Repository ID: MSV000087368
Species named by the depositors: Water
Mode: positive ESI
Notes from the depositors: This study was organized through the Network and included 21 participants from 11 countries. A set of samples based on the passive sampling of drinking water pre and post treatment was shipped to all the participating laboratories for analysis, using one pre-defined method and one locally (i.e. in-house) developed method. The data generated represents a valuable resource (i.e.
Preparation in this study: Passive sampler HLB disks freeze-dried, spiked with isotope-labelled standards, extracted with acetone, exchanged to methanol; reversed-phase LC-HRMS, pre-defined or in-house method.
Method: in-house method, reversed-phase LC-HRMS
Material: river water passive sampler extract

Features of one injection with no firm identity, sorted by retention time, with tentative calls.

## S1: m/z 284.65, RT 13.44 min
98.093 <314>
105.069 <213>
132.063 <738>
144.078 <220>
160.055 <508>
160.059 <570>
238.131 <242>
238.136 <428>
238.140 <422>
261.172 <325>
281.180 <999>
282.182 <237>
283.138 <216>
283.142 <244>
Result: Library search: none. Formula: undetermined.

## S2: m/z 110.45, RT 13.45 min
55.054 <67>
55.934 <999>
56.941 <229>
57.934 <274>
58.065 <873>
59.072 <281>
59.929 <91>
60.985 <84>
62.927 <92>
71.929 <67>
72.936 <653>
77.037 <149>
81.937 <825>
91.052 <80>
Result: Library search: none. Formula: undetermined.

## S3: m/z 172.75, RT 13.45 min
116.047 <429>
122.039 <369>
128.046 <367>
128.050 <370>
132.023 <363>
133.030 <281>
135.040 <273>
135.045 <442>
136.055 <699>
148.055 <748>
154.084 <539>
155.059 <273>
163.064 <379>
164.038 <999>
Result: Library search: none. Formula: undetermined.
